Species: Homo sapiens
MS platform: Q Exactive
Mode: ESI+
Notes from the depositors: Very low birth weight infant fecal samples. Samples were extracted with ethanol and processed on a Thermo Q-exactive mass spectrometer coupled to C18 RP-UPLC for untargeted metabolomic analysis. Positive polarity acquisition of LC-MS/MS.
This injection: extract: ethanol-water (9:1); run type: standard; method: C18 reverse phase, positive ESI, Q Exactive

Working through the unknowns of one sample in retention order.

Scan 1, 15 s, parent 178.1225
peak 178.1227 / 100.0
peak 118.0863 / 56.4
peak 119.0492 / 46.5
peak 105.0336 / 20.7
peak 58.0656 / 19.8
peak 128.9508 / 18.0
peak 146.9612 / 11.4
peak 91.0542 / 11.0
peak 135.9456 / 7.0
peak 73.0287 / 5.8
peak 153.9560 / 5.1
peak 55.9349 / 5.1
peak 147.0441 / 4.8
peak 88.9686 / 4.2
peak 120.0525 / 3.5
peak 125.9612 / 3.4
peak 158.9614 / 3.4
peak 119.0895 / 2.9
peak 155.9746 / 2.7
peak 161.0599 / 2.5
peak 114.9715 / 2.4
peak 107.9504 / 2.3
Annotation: Likely formula C11H16NO ([M]+, ion C11H16NO+).

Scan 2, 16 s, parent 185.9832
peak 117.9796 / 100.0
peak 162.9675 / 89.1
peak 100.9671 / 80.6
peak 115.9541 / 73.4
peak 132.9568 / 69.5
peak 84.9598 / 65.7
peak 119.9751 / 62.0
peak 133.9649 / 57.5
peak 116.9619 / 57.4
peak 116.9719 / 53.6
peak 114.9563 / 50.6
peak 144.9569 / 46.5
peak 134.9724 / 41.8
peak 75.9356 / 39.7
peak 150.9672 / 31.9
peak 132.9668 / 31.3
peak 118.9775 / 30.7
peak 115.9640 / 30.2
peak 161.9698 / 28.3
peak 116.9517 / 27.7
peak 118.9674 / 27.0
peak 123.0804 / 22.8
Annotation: Reads as inorganic or metal-containing ion. Estimated probability 0.80.

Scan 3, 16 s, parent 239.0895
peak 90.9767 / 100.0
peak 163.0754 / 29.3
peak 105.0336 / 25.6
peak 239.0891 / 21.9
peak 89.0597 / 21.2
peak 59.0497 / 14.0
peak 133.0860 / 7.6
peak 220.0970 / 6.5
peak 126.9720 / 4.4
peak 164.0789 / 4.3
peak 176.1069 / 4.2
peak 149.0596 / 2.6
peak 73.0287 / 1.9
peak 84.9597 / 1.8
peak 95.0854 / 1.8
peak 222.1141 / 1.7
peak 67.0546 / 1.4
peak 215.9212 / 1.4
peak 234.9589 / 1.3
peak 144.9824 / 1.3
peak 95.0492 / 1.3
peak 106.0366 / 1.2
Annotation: Fragments with one fitting formula: 89.0597 C4H9O2+, 59.0497 C3H7O+. Commonly read as 89.0597 (polyethylene glycol unit), though other structures fit. No confident formula. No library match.

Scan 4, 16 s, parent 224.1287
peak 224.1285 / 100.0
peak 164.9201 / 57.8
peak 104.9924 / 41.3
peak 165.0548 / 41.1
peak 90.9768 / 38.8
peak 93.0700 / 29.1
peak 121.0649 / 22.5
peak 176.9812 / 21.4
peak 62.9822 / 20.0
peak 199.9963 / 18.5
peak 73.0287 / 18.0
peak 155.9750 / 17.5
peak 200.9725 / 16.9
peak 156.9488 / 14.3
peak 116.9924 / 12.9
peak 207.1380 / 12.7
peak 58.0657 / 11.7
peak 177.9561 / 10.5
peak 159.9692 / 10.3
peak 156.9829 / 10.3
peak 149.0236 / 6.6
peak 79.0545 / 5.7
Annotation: Ion formula probably C12H18NO3+. Some main peaks are unassigned, so the spectrum may be mixed.

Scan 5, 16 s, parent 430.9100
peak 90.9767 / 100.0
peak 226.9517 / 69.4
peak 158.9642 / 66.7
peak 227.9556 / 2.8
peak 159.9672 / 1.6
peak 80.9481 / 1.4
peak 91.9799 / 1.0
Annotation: Reads as inorganic or metal-containing ion. Estimated probability 0.80.

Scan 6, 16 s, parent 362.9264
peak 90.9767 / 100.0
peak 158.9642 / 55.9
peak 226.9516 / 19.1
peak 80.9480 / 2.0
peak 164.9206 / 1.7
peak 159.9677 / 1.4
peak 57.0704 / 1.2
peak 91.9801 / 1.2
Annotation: Reads as salt cluster ion (C5H5O10Na6+). Estimated probability 0.94.

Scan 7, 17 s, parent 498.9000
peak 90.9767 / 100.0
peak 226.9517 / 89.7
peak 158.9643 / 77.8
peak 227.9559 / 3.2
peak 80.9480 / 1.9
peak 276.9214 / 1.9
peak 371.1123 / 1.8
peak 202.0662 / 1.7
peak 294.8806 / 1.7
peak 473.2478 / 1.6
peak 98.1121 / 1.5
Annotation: Reads as salt cluster ion (C7H3O10F6Na6+). Estimated probability 0.96.

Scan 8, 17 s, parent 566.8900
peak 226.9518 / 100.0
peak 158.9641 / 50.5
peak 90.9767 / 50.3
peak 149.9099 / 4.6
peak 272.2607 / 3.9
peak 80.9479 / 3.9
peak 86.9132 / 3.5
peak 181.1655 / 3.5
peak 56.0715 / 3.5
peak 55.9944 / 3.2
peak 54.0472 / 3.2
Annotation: Reads as inorganic or metal-containing ion. Estimated probability 0.80.

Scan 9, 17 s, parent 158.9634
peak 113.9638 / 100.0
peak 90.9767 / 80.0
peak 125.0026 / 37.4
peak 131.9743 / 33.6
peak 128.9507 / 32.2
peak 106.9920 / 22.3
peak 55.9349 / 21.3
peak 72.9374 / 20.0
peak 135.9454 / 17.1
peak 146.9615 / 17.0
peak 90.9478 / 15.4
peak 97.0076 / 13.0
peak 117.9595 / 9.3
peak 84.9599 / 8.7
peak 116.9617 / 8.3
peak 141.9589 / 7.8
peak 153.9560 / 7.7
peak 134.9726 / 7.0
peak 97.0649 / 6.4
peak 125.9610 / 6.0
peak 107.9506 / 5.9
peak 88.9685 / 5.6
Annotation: Reads as inorganic or metal-containing ion. Estimated probability 0.80.

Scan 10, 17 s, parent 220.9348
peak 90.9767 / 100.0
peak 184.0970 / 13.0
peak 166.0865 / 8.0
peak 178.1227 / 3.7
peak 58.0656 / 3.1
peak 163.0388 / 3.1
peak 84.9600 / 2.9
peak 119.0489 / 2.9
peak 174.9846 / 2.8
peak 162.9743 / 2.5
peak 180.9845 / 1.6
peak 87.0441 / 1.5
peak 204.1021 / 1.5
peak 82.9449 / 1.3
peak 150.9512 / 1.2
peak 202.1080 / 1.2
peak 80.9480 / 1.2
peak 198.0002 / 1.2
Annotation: Reads as inorganic or metal-containing ion. This scan alone may not settle the call. Estimated probability 0.74.

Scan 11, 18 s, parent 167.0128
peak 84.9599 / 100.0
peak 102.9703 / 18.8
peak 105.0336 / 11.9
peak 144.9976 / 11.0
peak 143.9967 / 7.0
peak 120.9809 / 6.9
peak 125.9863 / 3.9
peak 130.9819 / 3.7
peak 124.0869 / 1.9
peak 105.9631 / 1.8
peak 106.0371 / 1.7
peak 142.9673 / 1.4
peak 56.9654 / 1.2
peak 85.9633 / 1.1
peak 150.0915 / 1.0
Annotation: Reads as inorganic or metal-containing ion. Estimated probability 0.80.

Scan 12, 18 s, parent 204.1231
peak 168.1020 / 100.0 [C9H14NO2+ loss of 2 H2O]
peak 204.1235 / 30.0 [C9H18NO4+ (precursor)]
peak 186.1126 / 28.5 [C9H16NO3+ loss of H2O]
peak 84.9599 / 15.6
peak 169.1056 / 10.3
peak 180.9844 / 9.6
peak 162.9746 / 4.2
peak 128.9505 / 4.0
peak 187.1155 / 3.6
peak 138.0550 / 3.5
peak 123.0805 / 2.4
peak 102.9703 / 2.3
peak 60.0446 / 2.2
peak 126.0546 / 2.0
peak 90.9765 / 1.8
peak 161.0966 / 1.7
peak 112.0756 / 1.7
peak 130.0498 / 1.7
Annotation: Ion formula probably C9H18NO4+. May be an in-source fragment. Estimated probability 0.72.

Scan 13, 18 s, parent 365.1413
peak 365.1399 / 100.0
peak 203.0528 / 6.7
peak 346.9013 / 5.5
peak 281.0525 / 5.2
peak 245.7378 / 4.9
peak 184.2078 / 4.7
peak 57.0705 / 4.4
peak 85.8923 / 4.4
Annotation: Ion formula probably C13H26NaO10+. Another ion of the same compound would help confirm this.

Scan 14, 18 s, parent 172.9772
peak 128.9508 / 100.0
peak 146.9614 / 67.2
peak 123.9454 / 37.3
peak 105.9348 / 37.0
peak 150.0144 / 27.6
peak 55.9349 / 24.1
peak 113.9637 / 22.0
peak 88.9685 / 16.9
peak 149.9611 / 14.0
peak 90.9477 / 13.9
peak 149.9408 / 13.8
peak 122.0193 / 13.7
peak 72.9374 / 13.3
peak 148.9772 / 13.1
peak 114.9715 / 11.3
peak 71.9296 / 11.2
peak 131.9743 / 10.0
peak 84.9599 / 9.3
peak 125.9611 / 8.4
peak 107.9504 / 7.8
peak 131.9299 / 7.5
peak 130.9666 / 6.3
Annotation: Reads as inorganic or metal-containing ion. Estimated probability 0.80.

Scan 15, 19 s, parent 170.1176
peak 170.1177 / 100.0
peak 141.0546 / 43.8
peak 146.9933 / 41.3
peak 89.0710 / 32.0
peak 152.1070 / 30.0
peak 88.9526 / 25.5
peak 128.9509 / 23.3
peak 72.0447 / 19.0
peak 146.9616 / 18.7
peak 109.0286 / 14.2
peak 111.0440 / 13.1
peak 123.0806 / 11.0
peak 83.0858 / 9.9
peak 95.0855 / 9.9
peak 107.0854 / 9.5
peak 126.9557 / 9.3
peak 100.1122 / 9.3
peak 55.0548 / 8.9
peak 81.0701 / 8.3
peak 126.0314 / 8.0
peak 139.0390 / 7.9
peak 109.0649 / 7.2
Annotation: Ion formula probably C9H16NO2+.

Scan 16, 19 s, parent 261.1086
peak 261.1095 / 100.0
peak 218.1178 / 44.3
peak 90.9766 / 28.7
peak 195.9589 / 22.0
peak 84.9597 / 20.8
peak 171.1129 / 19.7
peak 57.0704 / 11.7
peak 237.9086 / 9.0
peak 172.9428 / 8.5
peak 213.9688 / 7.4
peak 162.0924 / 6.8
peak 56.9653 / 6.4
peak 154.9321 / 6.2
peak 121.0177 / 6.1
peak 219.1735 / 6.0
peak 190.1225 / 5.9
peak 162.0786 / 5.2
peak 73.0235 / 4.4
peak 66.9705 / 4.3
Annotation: Ion formula probably C13H18NaO4+. Another ion of the same compound would help confirm this.

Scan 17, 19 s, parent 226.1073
peak 226.1080 / 100.0 [C11H16NO4+ (precursor)]
peak 90.9768 / 82.7
peak 184.9690 / 38.7
peak 87.0442 / 31.1 [C4H7O2+]
peak 161.9702 / 28.8
peak 109.1012 / 27.0 [C8H13+]
peak 155.0705 / 26.3 [C8H11O3+ loss of C3H5NO]
peak 140.0707 / 22.8 [C7H10NO2+ loss of C4H6O2]
peak 181.0495 / 22.0 [C9H9O4+ loss of C2H7N]
peak 207.1384 / 21.8
peak 151.1119 / 17.9 [C10H15O+ loss of CHNO3]
peak 121.1007 / 16.0 [C9H13+]
peak 123.0806 / 15.7 [C8H11O+]
peak 125.0963 / 15.7 [C8H13O+]
peak 163.1118 / 15.3
peak 93.0700 / 15.0 [C7H9+]
peak 81.0701 / 9.7 [C6H9+]
peak 99.0440 / 9.4 [C5H7O2+]
peak 165.0551 / 9.3 [C9H9O3+ loss of C2H7NO]
peak 149.0964 / 9.2 [C10H13O+ loss of CH3NO3]
peak 71.0494 / 9.1 [C4H7O+]
peak 113.9638 / 9.0
Annotation: Likely formula C11H15NO4 ([M+H]+, ion C11H16NO4+). This scan alone may not settle the call. Estimated probability 0.75.

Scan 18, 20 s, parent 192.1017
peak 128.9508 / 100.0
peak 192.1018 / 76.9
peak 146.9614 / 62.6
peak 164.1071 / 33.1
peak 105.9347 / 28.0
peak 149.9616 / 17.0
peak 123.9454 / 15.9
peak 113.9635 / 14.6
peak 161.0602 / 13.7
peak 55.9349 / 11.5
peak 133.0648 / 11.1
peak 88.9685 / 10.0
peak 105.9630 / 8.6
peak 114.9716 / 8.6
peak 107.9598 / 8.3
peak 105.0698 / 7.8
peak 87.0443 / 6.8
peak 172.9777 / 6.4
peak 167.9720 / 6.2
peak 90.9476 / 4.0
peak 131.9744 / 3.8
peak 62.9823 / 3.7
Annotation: Ion formula C11H14NO2+; adduct and structure open. Another ion of the same compound would help confirm this. Some main peaks are unassigned, so the spectrum may be mixed.

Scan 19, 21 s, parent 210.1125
peak 149.0598 / 100.0 [C9H9O2+ loss of C2H7NO]
peak 192.1019 / 75.1 [C11H14NO2+ loss of H2O]
peak 105.0336 / 51.7 [C7H5O+]
peak 164.1071 / 47.4 [C10H14NO+ loss of CH2O2]
peak 210.1124 / 33.1 [C11H16NO3+ (precursor)]
peak 193.1050 / 10.9
peak 165.1108 / 5.4
peak 99.0443 / 3.3
peak 95.0857 / 3.2
peak 98.0600 / 3.0
peak 87.0442 / 2.9
peak 95.0491 / 2.9
peak 109.1013 / 2.7
peak 133.1011 / 2.6
peak 123.0444 / 2.4
peak 135.1168 / 2.3
peak 151.1118 / 2.3
peak 56.9654 / 2.1
peak 55.0185 / 2.1
peak 81.0702 / 1.9
peak 119.0859 / 1.9
peak 107.0855 / 1.9
Annotation: Tentatively N,N-bis(2-hydroxyethyl)benzamide, O=C(c1ccccc1)N(CCO)CCO (C11H15NO3, [M+H]+). Estimated probability 0.52.
Structure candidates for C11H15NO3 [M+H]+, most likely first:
- N,N-bis(2-hydroxyethyl)benzamide, O=C(c1ccccc1)N(CCO)CCO 52%
- NCCOC(=O)CCc1ccccc1O 4%
- something else 44%

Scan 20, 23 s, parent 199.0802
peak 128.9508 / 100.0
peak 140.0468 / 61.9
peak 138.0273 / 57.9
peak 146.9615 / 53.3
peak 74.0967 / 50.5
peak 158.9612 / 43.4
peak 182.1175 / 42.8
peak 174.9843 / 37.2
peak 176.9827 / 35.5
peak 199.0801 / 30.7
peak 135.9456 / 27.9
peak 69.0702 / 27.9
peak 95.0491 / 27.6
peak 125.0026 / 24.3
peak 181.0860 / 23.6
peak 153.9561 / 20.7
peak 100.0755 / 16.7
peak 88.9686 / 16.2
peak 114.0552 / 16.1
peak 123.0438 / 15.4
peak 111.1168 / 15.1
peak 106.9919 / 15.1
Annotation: Ion formula probably C5H12N4NaO3+. Some main peaks are unassigned, so the spectrum may be mixed.

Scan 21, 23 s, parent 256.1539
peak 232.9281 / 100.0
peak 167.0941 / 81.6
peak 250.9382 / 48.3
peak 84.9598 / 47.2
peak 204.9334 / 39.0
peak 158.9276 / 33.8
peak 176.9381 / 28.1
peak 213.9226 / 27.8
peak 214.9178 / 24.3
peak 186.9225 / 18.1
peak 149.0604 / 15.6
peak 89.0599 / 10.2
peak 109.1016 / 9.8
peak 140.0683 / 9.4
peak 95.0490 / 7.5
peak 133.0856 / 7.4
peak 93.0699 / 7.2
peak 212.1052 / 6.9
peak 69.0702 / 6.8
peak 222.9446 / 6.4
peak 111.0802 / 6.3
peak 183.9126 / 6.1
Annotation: Ion formula probably C13H22NO4+. Another ion of the same compound would help confirm this. Some main peaks are unassigned, so the spectrum may be mixed.

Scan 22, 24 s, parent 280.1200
peak 192.1020 / 100.0 [C11H14NO2+ loss of C3H4O3]
peak 149.0234 / 38.8 [C8H5O3+]
peak 280.1177 / 17.2 [C14H18NO5+ (precursor)]
peak 204.1025 / 12.9 [C12H14NO2+ loss of C2H4O3]
peak 57.0704 / 11.8 [C4H9+]
peak 193.1052 / 10.4
peak 200.9186 / 5.2
peak 256.9084 / 5.1
peak 228.9137 / 5.0
peak 84.9596 / 4.4
peak 195.1024 / 4.4 [C11H15O3+ loss of C3H3NO2]
peak 80.9478 / 3.6
peak 90.9767 / 3.6
peak 99.0439 / 3.6
peak 248.1295 / 3.4
peak 219.2522 / 2.7
peak 79.0539 / 2.7
peak 95.0854 / 2.6
peak 87.0392 / 2.3
peak 55.0548 / 2.3
peak 59.0497 / 2.1
peak 57.0340 / 1.9
Annotation: Likely formula C14H17NO5 ([M+H]+, ion C14H18NO5+). Estimated probability 0.79.
